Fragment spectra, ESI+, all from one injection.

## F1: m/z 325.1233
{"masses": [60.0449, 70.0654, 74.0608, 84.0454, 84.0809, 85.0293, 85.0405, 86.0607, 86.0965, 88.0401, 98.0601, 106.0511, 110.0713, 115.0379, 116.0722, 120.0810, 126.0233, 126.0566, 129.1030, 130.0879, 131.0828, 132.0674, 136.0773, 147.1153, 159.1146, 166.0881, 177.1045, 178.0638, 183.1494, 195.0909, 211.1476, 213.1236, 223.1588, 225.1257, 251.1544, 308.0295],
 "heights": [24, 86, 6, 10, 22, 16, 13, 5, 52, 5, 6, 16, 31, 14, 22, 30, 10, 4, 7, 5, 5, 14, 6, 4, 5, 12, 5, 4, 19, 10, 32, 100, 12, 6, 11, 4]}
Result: Ranked ion formulas (unconfirmed): C11H21N2O9+, score 0.18. Fragments with one fitting formula: 129.1030 C6H13N2O+, 120.0810 C8H10N+, 88.0401 C3H6NO2+, 86.0965 C5H12N+, 85.0405 C3H5N2O+, 85.0293 C4H5O2+, 84.0809 C5H10N+, 84.0454 C4H6NO+, 74.0608 C3H8NO+, 70.0654 C4H8N+, 60.0449 C2H6NO+. Elutes at 1.4 min.

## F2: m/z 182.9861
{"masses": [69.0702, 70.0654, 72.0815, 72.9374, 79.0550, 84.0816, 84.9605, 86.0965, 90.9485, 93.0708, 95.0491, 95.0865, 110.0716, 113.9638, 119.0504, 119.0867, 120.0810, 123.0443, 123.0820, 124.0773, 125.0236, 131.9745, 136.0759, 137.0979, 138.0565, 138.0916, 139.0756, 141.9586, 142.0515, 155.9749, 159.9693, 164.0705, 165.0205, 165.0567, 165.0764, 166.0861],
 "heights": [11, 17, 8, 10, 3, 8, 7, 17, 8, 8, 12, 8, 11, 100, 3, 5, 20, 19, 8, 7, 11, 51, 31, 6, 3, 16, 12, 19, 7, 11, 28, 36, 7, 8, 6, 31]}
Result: Probably not a sample metabolite as such: iron adduct ion, FeC5H7N2O2+. Estimated probability 0.95. Elutes at 1.7 min.

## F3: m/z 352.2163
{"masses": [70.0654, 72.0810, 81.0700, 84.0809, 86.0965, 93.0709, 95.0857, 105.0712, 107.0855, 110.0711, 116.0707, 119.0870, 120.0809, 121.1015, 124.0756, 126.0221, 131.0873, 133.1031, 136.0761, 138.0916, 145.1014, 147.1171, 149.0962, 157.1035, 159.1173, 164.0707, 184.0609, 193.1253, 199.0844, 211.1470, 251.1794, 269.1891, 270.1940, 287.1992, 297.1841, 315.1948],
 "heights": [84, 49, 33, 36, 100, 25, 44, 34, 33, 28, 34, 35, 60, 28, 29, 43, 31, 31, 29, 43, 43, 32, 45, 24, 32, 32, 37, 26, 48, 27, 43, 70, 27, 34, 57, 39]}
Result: Fragments with one fitting formula: 159.1173 C12H15+, 147.1171 C11H15+, 145.1014 C11H13+, 121.1015 C9H13+, 120.0809 C8H10N+, 116.0707 C5H10NO2+, 107.0855 C8H11+, 95.0857 C7H11+, 93.0709 C7H9+, 86.0965 C5H12N+, 84.0809 C5H10N+, 81.0700 C6H9+, 72.0810 C4H10N+, 70.0654 C4H8N+. Elutes at 2.5 min.

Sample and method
Source: Mus musculus
Instrument: Q-Exactive
Preparation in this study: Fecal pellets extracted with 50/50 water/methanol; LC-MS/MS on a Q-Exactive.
Sample metadata: time: collection 10; treatment: room air control; medium: high-fat diet; genotype: LDLR knockout; setting: On counter; dose: 8 weeks; cage: 4; extract: 50/50 water/methanol; latitude and longitude as deposited: 32.84 N, 117.26 W; material: feces
Data set: Mouse Fecal Metabolites
MassIVE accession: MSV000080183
